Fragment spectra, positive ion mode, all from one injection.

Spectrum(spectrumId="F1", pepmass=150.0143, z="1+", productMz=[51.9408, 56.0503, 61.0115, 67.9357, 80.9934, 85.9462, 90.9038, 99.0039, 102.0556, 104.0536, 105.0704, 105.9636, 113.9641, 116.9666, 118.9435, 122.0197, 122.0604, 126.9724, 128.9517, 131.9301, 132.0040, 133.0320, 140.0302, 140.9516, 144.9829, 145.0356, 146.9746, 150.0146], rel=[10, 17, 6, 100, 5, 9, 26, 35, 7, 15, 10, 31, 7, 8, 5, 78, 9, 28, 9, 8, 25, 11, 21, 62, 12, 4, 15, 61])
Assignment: Likely inorganic or metal-containing ion. tR 386 s.

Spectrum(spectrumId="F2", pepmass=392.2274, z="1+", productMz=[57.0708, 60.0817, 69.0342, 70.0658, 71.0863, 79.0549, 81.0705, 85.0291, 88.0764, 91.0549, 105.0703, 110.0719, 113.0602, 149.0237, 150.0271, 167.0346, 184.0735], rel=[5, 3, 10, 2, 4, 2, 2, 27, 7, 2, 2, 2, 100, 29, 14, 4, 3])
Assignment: [M+NH4]+ of C18H30O8; best candidate, uncertain: C=C(C)C(=O)OCCOCCOCCOCCOCCOC(=O)C(=C)C. tR 167 s.
Ranked candidates for C18H30O8 [M+NH4]+: C=C(C)C(=O)OCCOCCOCCOCCOCCOC(=O)C(=C)C (0.68); none of these (0.32)
Peak formulas, by exact mass: 167.0346 = C8H7O4+; 149.0237 = C8H5O3+; 113.0602 = C6H9O2+; 85.0291 = C4H5O2+; 71.0863 = C5H11+; 69.0342 = C4H5O+; 57.0708 = C4H9+

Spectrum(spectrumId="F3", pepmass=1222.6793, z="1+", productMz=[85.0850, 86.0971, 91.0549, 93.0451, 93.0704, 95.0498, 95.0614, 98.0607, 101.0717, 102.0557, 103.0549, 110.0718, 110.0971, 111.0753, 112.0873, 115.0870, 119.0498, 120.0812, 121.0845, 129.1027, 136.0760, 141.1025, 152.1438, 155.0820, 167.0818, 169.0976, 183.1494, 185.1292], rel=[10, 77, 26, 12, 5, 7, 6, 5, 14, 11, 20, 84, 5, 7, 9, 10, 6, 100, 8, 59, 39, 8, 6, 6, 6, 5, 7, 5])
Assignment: Fragments with one fitting formula: 152.1438 C10H18N+, 129.1027 C6H13N2O+, 120.0812 C8H10N+, 115.0870 C5H11N2O+, 112.0873 C5H10N3+, 110.0718 C5H8N3+, 103.0549 C8H7+, 102.0557 C4H8NO2+, 101.0717 C4H9N2O+, 98.0607 C5H8NO+, 95.0614 C5H7N2+, 95.0498 C6H7O+, 93.0704 C7H9+, 93.0451 C5H5N2+, 91.0549 C7H7+, 86.0971 C5H12N+. Commonly read as 120.0812 (phenylalanine immonium), 110.0718 (histidine immonium), 91.0549 (benzyl or tropylium), though other structures fit. tR 362 s.

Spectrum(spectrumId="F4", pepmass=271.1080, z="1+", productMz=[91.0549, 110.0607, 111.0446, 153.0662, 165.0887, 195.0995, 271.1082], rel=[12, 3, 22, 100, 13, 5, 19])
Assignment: Ranked ion formulas (unconfirmed): C15H15N2O3+, score 0.71. Top candidate: [M+H]+ of C15H14N2O3. Under C15H15N2O3+: peaks explained: 153.0662 C7H9N2O2+, 111.0446 C6H7O2+, 91.0549 C7H7+. tR 142 s.

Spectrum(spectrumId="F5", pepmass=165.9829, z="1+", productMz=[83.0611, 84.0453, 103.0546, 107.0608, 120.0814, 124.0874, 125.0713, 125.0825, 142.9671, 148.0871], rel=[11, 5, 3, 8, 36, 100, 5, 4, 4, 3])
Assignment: Unknown. tR 257 s.

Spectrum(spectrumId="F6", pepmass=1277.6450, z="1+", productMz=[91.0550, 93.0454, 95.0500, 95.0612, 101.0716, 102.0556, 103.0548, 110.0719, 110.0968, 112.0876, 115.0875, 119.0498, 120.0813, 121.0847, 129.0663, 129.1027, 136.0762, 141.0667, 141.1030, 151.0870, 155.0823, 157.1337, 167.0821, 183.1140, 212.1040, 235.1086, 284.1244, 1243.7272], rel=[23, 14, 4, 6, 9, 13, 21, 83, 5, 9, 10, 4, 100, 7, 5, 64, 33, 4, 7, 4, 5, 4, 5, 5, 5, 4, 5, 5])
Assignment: Fragments with one fitting formula: 155.0823 C7H11N2O2+, 141.1030 C7H13N2O+, 136.0762 C8H10NO+, 129.1027 C6H13N2O+, 120.0813 C8H10N+, 115.0875 C5H11N2O+, 112.0876 C5H10N3+, 110.0719 C5H8N3+, 103.0548 C8H7+, 102.0556 C4H8NO2+, 101.0716 C4H9N2O+, 95.0612 C5H7N2+, 93.0454 C5H5N2+, 91.0550 C7H7+. Commonly read as 136.0762 (tyrosine immonium), 120.0813 (phenylalanine immonium), 110.0719 (histidine immonium), though other structures fit. tR 357 s.

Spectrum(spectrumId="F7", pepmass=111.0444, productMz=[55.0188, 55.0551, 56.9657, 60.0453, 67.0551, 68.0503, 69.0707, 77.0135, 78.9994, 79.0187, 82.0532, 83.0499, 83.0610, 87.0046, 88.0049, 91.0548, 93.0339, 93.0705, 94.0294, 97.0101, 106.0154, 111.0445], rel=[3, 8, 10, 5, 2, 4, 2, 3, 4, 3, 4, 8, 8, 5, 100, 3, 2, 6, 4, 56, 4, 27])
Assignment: Likely formula C6H6O2 ([M+H]+, ion C6H7O2+). Some main peaks are unassigned, so the spectrum may be mixed. tR 71 s.

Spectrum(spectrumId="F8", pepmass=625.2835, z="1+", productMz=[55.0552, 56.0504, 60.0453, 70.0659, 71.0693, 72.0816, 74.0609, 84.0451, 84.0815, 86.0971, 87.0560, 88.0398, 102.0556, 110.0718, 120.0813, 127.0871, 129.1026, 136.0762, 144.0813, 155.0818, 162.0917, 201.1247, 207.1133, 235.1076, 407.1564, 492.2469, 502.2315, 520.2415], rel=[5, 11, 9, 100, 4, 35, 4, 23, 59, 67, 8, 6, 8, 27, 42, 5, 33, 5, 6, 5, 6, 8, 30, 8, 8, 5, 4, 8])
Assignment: Fragments with one fitting formula: 144.0813 C10H10N+, 127.0871 C6H11N2O+, 120.0813 C8H10N+, 110.0718 C5H8N3+, 102.0556 C4H8NO2+, 88.0398 C3H6NO2+, 87.0560 C3H7N2O+, 86.0971 C5H12N+, 84.0815 C5H10N+, 84.0451 C4H6NO+, 72.0816 C4H10N+, 70.0659 C4H8N+, 60.0453 C2H6NO+, 56.0504 C3H6N+, 55.0552 C4H7+. Commonly read as 120.0813 (phenylalanine immonium), 110.0718 (histidine immonium), 86.0971 (leucine or isoleucine immonium), though other structures fit. tR 137 s.

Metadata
Source: Mus musculus
Acquired on: Q Exactive Plus
Study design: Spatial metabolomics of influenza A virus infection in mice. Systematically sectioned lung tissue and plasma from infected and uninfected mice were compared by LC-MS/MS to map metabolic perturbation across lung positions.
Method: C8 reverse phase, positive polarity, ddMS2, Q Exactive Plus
Treatment: uninfected control
Latitude and longitude as deposited: 35.19 N, 97.44 W
Extract: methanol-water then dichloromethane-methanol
Material: lung tissue
Health: healthy
Title: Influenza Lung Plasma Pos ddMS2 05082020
